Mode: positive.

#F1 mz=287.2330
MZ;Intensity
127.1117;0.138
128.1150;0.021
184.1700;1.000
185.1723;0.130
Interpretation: Likely carboxymethyl-dimethyl-[3-(octanoylamino)propyl]azanium, CCCCCCCC(=O)NCCC[N+](C)(C)CC(=O)[O-] (C15H30N2O3, [M+H]+). Retention 4.1 min.
Candidates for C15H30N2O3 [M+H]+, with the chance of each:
0.82 carboxymethyl-dimethyl-[3-(octanoylamino)propyl]azanium, CCCCCCCC(=O)NCCC[N+](C)(C)CC(=O)[O-]
0.18 not listed
Fragment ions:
184.1700 = C11H22NO+
127.1117 = C8H15O+

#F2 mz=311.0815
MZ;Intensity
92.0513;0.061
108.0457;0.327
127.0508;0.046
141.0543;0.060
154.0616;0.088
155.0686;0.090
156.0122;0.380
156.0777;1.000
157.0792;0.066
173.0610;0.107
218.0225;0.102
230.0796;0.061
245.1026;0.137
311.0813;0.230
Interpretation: Likely Sulfadimethoxine, COc1cc(NS(=O)(=O)c2ccc(N)cc2)nc(OC)n1 (C12H14N4O4S, [M+H]+). Retention 4.4 min.
Candidates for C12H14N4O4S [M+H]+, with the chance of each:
0.79 Sulfadimethoxine, COc1cc(NS(=O)(=O)c2ccc(N)cc2)nc(OC)n1
0.09 sulphamoprine, COc1cc(OC)nc(NS(=O)(=O)c2ccc(N)cc2)n1
0.05 Sulfadoxine, COc1ncnc(NS(=O)(=O)c2ccc(N)cc2)c1OC
0.07 not listed
Fragment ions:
311.0813 = C12H15N4O4S+ (precursor)
245.1026 = C12H13N4O2+ loss of H2O2S
218.0225 = C6H8N3O4S+ loss of C6H7N
156.0777 = C6H10N3O2+
156.0122 = C6H6NO2S+
154.0616 = C6H8N3O2+
141.0543 = C7H9O3+
127.0508 = C5H7N2O2+
108.0457 = C6H6NO+
92.0513 = C3H10NS+

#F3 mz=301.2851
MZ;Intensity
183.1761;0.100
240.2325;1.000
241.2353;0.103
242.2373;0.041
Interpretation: Likely lauramidopropyl dimethylamine oxide, CCCCCCCCCCCC(=O)NCCC[N+](C)(C)[O-] or a close isomer (C17H36N2O2, [M+H]+). Class: Fatty Acyls. Retention 6.1 min.
Candidates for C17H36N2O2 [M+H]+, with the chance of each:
0.76 lauramidopropyl dimethylamine oxide, CCCCCCCCCCCC(=O)NCCC[N+](C)(C)[O-]
0.24 not listed
Fragment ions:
240.2325 = C15H30NO+ loss of C2H7NO
183.1761 = C12H23O+

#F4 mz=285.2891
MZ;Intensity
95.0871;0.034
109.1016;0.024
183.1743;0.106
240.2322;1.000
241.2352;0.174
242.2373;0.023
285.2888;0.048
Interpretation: Likely N-[3-(Dimethylamino)propyl]dodecanamide, CCCCCCCCCCCC(=O)NCCCN(C)C or a close isomer (C17H36N2O, [M+H]+). Class: Fatty Acyls. Retention 6.0 min.
Candidates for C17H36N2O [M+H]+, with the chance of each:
0.90 N-[3-(Dimethylamino)propyl]dodecanamide, CCCCCCCCCCCC(=O)NCCCN(C)C
0.10 not listed
Fragment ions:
285.2888 = C17H37N2O+ (precursor)
240.2322 = C15H30NO+ loss of C2H7N
183.1743 = C12H23O+

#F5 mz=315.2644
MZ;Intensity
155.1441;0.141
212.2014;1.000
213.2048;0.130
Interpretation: [M+H]+ of C17H34N2O3; best candidate, uncertain: 2-[3-(decanoylamino)propyl-dimethylazaniumyl]acetate, CCCCCCCCCC(=O)NCCC[N+](C)(C)CC(=O)[O-]. Retention 5.1 min.
Candidates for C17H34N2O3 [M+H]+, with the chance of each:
0.54 2-[3-(decanoylamino)propyl-dimethylazaniumyl]acetate, CCCCCCCCCC(=O)NCCC[N+](C)(C)CC(=O)[O-]
0.46 not listed
Fragment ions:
212.2014 = C13H26NO+
155.1441 = C10H19O+

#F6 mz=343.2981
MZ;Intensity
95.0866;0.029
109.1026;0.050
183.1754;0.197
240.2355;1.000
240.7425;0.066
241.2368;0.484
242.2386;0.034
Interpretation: Composition C19H39N2O3+; not identified further. Another ion of the same compound would help confirm this. Some main peaks are unassigned, so the spectrum may be mixed. Retention 5.9 min.

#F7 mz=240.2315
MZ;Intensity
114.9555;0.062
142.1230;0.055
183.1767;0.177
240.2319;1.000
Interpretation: Best ion formula, uncertain: C15H30NO+. This scan alone may not settle the call. Retention 5.9 min.

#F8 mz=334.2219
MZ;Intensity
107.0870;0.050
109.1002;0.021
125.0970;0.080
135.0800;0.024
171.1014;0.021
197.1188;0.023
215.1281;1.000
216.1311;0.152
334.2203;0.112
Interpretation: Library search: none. Formula candidates: C16H32NO6+ 0.63. Under C16H32NO6+: fragments: 215.1281 C11H19O4+, 125.0970 C8H13O+, 107.0870 C8H11+. Retention 3.3 min.

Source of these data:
Species named by the depositors: Homo sapiens
Acquired on: maXis
Material: child mattress dust
Health: no asthma
Study: Mattress Dust
Keywords: asthma
Repository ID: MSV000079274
